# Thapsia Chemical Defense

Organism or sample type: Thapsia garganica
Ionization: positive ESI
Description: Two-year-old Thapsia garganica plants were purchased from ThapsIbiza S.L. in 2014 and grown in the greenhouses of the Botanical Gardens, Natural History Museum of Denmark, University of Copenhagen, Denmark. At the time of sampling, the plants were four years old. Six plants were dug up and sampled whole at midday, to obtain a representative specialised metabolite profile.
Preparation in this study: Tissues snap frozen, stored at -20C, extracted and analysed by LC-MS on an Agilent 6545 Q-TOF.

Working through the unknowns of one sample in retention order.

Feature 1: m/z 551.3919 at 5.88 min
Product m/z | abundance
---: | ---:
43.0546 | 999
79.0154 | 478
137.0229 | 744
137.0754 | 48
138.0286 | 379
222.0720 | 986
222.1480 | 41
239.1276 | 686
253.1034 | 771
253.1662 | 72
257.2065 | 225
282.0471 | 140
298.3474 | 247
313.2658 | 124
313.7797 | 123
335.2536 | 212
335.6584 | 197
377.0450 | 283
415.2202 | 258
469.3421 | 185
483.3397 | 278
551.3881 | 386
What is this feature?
By mass alone: 138.0286 C5H4N3O2+, 43.0546 C3H7+. No confident formula. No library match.

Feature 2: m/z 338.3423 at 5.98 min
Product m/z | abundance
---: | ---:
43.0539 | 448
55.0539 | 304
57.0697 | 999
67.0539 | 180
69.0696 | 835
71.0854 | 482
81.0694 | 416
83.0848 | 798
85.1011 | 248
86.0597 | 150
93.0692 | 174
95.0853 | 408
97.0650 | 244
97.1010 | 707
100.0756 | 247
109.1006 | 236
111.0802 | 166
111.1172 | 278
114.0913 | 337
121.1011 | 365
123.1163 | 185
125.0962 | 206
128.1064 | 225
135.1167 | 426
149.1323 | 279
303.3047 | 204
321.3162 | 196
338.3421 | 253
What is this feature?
C22H44NO+; most likely C22H43NO as [M+H]+. No structure assigned. Class: Fatty Acyls.
Annotated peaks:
  43.0539 = C3H7+
  55.0539 = C4H7+
  57.0697 = C4H9+
  67.0539 = C5H7+
  69.0696 = C5H9+
  71.0854 = C5H11+
  81.0694 = C6H9+
  83.0848 = C6H11+
  85.1011 = C6H13+
  86.0597 = C4H8NO+
  93.0692 = C7H9+
  95.0853 = C7H11+
  97.0650 = C6H9O+
  97.1010 = C7H13+
  100.0756 = C5H10NO+
  109.1006 = C8H13+
  111.0802 = C7H11O+
  111.1172 = C8H15+
  114.0913 = C6H12NO+
  121.1011 = C9H13+
  123.1163 = C9H15+
  125.0962 = C8H13O+
  128.1064 = C7H14NO+
  135.1167 = C10H15+
  149.1323 = C11H17+
  303.3047 = C22H39+ loss of H2O + NH3
  321.3162 = C22H41O+ loss of NH3
  338.3421 = precursor

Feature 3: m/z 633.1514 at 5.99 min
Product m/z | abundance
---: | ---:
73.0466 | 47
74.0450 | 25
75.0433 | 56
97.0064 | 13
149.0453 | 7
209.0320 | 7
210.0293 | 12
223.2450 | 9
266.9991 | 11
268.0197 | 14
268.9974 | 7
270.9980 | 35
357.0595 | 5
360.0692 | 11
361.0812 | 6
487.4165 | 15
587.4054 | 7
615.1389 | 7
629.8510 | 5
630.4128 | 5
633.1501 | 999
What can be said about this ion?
Neutral losses: H2O to 615.1389. By mass alone: 75.0433 C3H7O2+. No confident formula. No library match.

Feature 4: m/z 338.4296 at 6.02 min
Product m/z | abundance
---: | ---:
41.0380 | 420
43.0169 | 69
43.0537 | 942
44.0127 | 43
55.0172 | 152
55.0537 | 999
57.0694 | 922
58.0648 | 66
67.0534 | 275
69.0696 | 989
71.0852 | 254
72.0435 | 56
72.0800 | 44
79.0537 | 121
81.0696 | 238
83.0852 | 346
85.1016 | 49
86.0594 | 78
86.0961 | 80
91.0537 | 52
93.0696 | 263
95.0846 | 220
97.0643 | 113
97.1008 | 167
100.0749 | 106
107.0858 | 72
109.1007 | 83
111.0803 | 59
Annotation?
By mass alone: 109.1007 C8H13+, 107.0858 C8H11+, 97.1008 C7H13+, 95.0846 C7H11+, 93.0696 C7H9+, 91.0537 C7H7+, 86.0961 C5H12N+, 86.0594 C4H8NO+, 83.0852 C6H11+, 81.0696 C6H9+, 79.0537 C6H7+, 72.0435 C3H6NO+, 71.0852 C5H11+, 69.0696 C5H9+, 67.0534 C5H7+, 58.0648 C3H8N+, 57.0694 C4H9+, 55.0537 C4H7+, 55.0172 C3H3O+, 43.0537 C3H7+, 43.0169 C2H3O+, 41.0380 C3H5+. No confident formula. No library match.

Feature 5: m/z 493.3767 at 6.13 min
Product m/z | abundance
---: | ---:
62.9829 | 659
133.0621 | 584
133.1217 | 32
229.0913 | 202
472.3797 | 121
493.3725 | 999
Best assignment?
[M+Na]+ of C30H50N2O2; probably N-arachinoyl-5-hydroxytryptamide, CCCCCCCCCCCCCCCCCCCC(=O)NCCc1c[nH]c2ccc(O)cc12 or a near isomer. Class: Indoles and derivatives. Another ion of the same compound would help confirm this.
Annotated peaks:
  62.9829 = C2NaO+
  133.0621 = C7H10NaO+
  133.1217 = C7H17O2+
  493.3725 = precursor

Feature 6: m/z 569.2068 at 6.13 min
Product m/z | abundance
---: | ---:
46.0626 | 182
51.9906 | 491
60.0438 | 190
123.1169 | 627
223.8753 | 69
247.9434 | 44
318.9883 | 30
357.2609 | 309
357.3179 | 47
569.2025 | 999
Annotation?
Best ion formula, uncertain: C30H34ClN2O7+. This scan alone may not settle the call.

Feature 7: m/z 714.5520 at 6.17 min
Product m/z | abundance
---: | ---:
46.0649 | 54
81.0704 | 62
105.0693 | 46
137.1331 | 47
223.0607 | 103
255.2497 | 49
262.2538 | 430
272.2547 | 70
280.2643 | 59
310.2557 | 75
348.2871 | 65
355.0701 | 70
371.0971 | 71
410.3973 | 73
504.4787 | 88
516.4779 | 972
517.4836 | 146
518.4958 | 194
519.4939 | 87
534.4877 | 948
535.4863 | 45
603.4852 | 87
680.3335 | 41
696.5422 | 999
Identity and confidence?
Tentatively the lipid HexCer 34:2;O3 (C40H75NO9, [M+H]+).
Annotated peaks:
  46.0649 = C2H8N+
  81.0704 = C6H9+
  105.0693 = C8H9+
  137.1331 = C10H17+
  223.0607 = C11H11O5+
  262.2538 = C18H32N+
  280.2643 = C18H34NO+
  348.2871 = C22H38NO2+
  410.3973 = C26H52NO2+
  504.4787 = C33H62NO2+
  516.4779 = C34H62NO2+
  519.4939 = C38H63+
  534.4877 = C34H64NO3+
  535.4863 = C38H63O+
  696.5422 = C40H74NO8+ loss of H2O

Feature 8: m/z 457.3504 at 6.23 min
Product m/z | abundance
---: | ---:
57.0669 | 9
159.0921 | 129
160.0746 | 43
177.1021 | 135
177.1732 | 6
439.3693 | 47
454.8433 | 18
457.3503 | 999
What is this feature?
Best ion formula, uncertain: C24H50NaO6+. This scan alone may not settle the call.

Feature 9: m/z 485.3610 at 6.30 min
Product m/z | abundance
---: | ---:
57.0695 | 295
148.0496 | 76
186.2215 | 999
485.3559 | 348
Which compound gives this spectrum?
Best ion formula, uncertain: C29H50NaO4+. Another ion of the same compound would help confirm this. Much of the strong signal is not assigned to this ion.

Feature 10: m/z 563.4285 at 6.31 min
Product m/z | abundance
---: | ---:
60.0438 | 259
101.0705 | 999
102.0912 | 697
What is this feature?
By mass alone: 101.0705 C4H9N2O+, 60.0438 C2H6NO+. No confident formula. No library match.

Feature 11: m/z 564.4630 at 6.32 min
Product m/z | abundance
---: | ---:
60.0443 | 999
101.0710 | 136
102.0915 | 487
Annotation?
Best ion formula, uncertain: C32H63NNaO5+. Another ion of the same compound would help confirm this.
Annotated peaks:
  60.0443 = C2H6NO+
  102.0915 = C5H12NO+

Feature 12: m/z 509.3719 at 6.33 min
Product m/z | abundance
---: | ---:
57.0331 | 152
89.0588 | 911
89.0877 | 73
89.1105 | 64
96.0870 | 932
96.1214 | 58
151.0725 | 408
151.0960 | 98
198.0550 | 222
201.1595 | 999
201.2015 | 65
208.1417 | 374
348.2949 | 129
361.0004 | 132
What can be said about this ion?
C30H50N2NaO3+; most likely C30H50N2O3 as [M+Na]+. No structure assigned. Another ion of the same compound would help confirm this.
Annotated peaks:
  57.0331 = C3H5O+
  151.0725 = C7H12NaO2+
  198.0550 = C12H8NO2+

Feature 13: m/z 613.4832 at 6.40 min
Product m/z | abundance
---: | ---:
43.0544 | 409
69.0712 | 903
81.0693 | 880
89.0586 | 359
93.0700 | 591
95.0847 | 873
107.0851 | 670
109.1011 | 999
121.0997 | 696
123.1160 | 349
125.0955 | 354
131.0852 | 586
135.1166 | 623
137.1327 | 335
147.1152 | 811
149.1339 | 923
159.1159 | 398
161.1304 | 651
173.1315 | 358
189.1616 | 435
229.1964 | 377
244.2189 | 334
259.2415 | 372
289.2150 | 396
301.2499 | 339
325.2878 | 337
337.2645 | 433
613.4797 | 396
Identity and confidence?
C39H65O5+; most likely C39H64O5 as [M+H]+. No structure assigned.
Annotated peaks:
  43.0544 = C3H7+
  81.0693 = C6H9+
  93.0700 = C7H9+
  95.0847 = C7H11+
  107.0851 = C8H11+
  109.1011 = C8H13+
  121.0997 = C9H13+
  123.1160 = C9H15+
  125.0955 = C8H13O+
  131.0852 = C10H11+
  135.1166 = C10H15+
  137.1327 = C10H17+
  159.1159 = C12H15+
  173.1315 = C13H17+
  244.2189 = C18H28+•
  259.2415 = C19H31+
  289.2150 = C19H29O2+
  301.2499 = C21H33O+
  325.2878 = C24H37+
  613.4797 = precursor

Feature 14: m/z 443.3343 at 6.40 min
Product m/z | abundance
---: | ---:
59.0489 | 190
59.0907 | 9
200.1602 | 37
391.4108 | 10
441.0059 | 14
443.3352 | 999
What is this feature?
Best ion formula, uncertain: C23H48NaO6+. This scan alone may not settle the call.
Chance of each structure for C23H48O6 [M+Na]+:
  2-[2-[2-[2-(2-tridecoxyethoxy)ethoxy]ethoxy]ethoxy]ethanol, CCCCCCCCCCCCCOCCOCCOCCOCCOCCO: 12%
  CC(C)CCCCCCCCCCOCCOCCOCCOCCOCCO: 6%
  CC(C)CC(C)CCCC(C)CCOCCOCCOCCOCCOCCO: 4%
  CC(C)CC(C)CC(C)CC(C)COCCOCCOCCOCCOCCO: 3%
  CCC(CCCCCCOCCOCCOCCOCCOCCO)CC(C)C: 3%
  something else: 72%
Annotated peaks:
  59.0489 = C3H7O+
  443.3352 = precursor

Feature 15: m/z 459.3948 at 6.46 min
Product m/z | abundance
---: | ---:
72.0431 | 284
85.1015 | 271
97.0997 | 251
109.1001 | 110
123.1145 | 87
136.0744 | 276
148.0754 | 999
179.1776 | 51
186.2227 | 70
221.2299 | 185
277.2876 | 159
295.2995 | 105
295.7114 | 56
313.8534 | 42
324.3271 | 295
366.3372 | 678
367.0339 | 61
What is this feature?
Formula candidates: C29H51N2O2+ (71% of fragment height). The first would be C29H50N2O2 as [M+H]+. If C29H51N2O2+: fragments: 366.3372 C23H44NO2+, 324.3271 C21H42NO+, 295.2995 C20H39O+, 277.2876 C20H37+, 148.0754 C9H10NO+, 136.0744 C8H10NO+, 109.1001 C8H13+, 97.0997 C7H13+, 85.1015 C6H13+, 72.0431 C3H6NO+. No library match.

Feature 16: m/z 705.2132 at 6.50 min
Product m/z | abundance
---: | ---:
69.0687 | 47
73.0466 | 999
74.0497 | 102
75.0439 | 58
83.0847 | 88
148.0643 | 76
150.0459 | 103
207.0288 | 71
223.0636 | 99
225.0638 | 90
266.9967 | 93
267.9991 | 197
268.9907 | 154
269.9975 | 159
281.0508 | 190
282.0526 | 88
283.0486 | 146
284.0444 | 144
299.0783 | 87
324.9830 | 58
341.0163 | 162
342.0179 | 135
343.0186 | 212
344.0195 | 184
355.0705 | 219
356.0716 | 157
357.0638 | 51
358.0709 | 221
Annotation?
By mass alone: 83.0847 C6H11+, 75.0439 C3H7O2+. No confident formula. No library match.

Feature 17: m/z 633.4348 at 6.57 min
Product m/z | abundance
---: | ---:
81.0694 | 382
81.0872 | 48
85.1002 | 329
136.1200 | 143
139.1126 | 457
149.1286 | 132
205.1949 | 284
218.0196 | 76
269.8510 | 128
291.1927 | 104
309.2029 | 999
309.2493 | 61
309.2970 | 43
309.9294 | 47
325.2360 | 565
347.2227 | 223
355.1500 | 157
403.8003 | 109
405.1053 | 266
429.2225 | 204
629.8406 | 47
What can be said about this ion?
Best ion formula, uncertain: C35H62NaO8+. Another ion of the same compound would help confirm this.
Annotated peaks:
  81.0694 = C6H9+
  85.1002 = C6H13+
  205.1949 = C15H25+
  347.2227 = C21H31O4+

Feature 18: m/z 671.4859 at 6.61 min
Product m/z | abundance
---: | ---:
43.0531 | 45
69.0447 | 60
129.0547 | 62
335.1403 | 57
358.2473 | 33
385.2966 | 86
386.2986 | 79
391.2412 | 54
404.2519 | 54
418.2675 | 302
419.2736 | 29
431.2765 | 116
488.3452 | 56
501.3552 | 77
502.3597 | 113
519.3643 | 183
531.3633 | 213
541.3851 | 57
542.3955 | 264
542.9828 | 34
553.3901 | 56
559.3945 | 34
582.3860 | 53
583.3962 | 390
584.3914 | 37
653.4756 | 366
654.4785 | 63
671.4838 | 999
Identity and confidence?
Best ion formula, uncertain: C39H68NaO7+.
Annotated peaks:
  43.0531 = C3H7+
  129.0547 = C6H9O3+
  502.3597 = C29H51NaO5+•
  541.3851 = C32H54NaO5+
  542.3955 = C32H55NaO5+•
  583.3962 = C34H56NaO6+ loss of C5H12O
  653.4756 = C39H66NaO6+ loss of H2O
  671.4838 = precursor

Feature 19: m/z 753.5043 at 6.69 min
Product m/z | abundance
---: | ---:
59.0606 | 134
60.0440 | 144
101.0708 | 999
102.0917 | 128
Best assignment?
By mass alone: 102.0917 C5H12NO+, 101.0708 C4H9N2O+, 60.0440 C2H6NO+, 59.0606 C2H7N2+. No confident formula. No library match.
